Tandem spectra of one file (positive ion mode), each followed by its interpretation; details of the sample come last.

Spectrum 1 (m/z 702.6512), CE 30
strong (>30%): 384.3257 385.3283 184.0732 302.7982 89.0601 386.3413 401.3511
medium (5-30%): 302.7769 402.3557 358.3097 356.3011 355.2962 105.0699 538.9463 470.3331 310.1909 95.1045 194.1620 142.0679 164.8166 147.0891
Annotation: Not annotated. The spectrum may be mixed. Eluted at 10.6 min.

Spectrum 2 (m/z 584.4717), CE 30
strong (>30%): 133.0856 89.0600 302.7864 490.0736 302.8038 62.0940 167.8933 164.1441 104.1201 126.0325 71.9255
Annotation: Tentative composition C30H66NO9+. A better scan would help confirm this. Much of the strong signal is not assigned to this ion. Eluted at 10.6 min.

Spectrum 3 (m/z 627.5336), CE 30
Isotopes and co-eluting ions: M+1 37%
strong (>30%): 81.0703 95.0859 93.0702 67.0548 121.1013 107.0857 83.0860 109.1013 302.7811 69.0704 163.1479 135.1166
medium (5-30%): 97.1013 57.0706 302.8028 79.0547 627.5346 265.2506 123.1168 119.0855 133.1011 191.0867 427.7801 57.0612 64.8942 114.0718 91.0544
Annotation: C41H71O4+; most likely C41H72O5 as [M+H-H2O]+. No structure assigned. Class: Glycerolipids. Eluted at 10.6 min.
Assigned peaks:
  57.0706 C4H9+
  67.0548 C5H7+
  69.0704 C5H9+
  79.0547 C6H7+
  81.0703 C6H9+
  83.0860 C6H11+
  91.0544 C7H7+
  93.0702 C7H9+
  95.0859 C7H11+
  97.1013 C7H13+
  107.0857 C8H11+
  109.1013 C8H13+
  119.0855 C9H11+
  121.1013 C9H13+
  123.1168 C9H15+
  133.1011 C10H13+
  135.1166 C10H15+
  163.1479 C12H19+
  191.0867 C15H11+
  627.5346 C41H71O4+ precursor

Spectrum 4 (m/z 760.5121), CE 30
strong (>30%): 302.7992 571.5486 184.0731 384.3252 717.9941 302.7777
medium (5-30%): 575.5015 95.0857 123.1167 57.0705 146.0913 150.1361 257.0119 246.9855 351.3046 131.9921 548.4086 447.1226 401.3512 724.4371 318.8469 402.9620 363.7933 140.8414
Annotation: Unknown. The spectrum may be mixed. Eluted at 10.6 min.

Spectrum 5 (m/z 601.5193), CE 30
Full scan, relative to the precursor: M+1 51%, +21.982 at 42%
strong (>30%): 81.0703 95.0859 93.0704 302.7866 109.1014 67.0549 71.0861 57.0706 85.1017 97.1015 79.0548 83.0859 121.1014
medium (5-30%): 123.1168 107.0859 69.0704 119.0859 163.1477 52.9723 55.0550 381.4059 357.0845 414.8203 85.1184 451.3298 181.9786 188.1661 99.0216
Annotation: C39H69O4+; most likely C39H70O5 as [M+H-H2O]+. No structure assigned. Class: Glycerolipids. Eluted at 10.6 min.
Assigned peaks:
  55.0550 C4H7+
  57.0706 C4H9+
  67.0549 C5H7+
  69.0704 C5H9+
  71.0861 C5H11+
  79.0548 C6H7+
  81.0703 C6H9+
  83.0859 C6H11+
  85.1017 C6H13+
  93.0704 C7H9+
  95.0859 C7H11+
  97.1015 C7H13+
  107.0859 C8H11+
  109.1014 C8H13+
  119.0859 C9H11+
  121.1014 C9H13+
  123.1168 C9H15+
  163.1477 C12H19+

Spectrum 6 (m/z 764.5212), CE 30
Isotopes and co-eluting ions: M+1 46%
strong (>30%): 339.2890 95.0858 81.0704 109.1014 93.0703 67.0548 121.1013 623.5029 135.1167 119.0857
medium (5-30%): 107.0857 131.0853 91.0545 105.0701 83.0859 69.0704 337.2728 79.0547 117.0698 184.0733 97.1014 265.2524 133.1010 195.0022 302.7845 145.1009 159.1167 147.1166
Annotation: The ion is C43H75NO8P+. Class: Glycerophospholipids. Eluted at 10.5 min.
Assigned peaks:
  67.0548 C5H7+
  69.0704 C5H9+
  79.0547 C6H7+
  81.0704 C6H9+
  83.0859 C6H11+
  91.0545 C7H7+
  93.0703 C7H9+
  95.0858 C7H11+
  97.1014 C7H13+
  105.0701 C8H9+
  107.0857 C8H11+
  109.1014 C8H13+
  117.0698 C9H9+
  119.0857 C9H11+
  121.1013 C9H13+
  131.0853 C10H11+
  133.1010 C10H13+
  135.1167 C10H15+
  145.1009 C11H13+
  147.1166 C11H15+
  159.1167 C12H15+
  184.0733 C5H15NO4P+
  265.2524 C18H33O+

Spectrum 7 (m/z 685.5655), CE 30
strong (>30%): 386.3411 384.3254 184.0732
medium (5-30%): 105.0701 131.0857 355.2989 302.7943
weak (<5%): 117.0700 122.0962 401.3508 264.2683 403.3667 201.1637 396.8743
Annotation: Unassigned. The spectrum may be mixed. Eluted at 10.6 min.

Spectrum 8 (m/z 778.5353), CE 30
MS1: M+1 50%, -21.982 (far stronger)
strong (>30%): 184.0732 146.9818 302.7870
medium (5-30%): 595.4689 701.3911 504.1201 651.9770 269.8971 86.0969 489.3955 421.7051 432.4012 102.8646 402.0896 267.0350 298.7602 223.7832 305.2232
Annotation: The ion is C42H78NNaO8P+. This ion alone may not settle the call. Eluted at 10.6 min.

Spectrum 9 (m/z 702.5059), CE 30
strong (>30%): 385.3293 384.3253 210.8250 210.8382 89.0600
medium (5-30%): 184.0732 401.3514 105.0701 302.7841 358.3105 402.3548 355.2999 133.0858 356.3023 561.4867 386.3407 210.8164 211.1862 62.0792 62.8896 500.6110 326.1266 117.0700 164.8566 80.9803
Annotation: No confident match or formula. The spectrum may be mixed. Eluted at 10.6 min.

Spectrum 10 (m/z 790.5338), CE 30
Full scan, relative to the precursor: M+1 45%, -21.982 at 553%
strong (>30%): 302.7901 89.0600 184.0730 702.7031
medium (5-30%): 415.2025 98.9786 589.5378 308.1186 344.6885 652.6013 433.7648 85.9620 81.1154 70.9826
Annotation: Tentative composition C43H78NNaO8P+. This ion alone may not settle the call. Much of the strong signal is not assigned to this ion. Eluted at 10.5 min.

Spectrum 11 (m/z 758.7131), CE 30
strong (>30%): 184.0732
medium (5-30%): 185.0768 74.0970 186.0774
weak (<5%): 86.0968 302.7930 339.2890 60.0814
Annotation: Candidate ion formulas, none certain: C51H93NNaO+ (score 0.40, explains 50%); C46H97NO4P+ (score 0.16, explains 53%). The spectrum may be mixed. Eluted at 10.6 min.

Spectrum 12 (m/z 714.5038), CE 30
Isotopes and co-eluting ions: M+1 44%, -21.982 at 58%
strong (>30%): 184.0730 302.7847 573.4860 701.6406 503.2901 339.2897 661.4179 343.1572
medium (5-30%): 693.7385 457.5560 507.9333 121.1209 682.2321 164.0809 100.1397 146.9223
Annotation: Tentative composition C39H73NO8P+. A better scan would help confirm this. Much of the strong signal is not assigned to this ion. Eluted at 10.6 min.

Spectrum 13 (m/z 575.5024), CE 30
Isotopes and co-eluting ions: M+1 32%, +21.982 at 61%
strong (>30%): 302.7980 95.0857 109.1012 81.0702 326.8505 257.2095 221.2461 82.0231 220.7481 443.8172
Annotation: Tentative composition C37H67O4+. Much of the strong signal is not assigned to this ion. Eluted at 10.5 min.

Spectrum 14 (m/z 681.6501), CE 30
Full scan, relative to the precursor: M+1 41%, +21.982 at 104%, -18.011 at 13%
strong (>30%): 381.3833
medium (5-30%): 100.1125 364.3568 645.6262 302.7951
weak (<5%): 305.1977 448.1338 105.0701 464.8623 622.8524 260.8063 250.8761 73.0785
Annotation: The ion is C42H85N2O4+. Eluted at 10.6 min.

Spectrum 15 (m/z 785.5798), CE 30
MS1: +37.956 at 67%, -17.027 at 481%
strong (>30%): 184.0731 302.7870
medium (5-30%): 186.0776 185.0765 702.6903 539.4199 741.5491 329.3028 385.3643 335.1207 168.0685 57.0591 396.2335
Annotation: C43H82N2O8P+; most likely C43H78NO8P as [M+NH4]+. No structure assigned. Eluted at 10.5 min.
Assigned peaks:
  184.0731 C5H15NO4P+
  396.2335 C28H30NO+
  539.4199 C27H60N2O6P+

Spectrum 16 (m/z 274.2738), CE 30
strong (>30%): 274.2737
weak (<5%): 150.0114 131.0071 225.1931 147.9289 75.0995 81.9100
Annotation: Tentative composition C16H36NO2+. Eluted at 10.6 min.

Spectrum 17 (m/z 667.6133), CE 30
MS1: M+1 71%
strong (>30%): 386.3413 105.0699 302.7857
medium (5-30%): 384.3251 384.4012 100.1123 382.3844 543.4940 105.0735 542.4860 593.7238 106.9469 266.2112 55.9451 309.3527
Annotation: Tentative composition C44H79N2O2+. A better scan would help confirm this. Eluted at 10.6 min.

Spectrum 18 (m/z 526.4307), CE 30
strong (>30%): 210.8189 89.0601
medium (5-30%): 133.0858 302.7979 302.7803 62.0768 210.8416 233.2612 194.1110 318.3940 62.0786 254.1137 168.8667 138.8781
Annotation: Not annotated. Eluted at 10.6 min.

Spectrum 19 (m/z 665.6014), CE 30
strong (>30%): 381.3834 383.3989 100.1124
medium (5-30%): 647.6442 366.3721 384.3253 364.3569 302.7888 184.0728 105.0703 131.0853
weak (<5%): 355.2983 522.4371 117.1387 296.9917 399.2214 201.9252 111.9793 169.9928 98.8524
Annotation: Unknown. The spectrum may be mixed. Eluted at 10.6 min.

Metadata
Instrument: Thermo Q Exactive HF-X Orbitrap
Sample: run type: pooled QC; method: data-dependent MS2, positive mode; chromatography: Reversed phase; Thermo Accucore C30 (150 x 2.1mm,2.6um); material: Hep3B Cells
Project: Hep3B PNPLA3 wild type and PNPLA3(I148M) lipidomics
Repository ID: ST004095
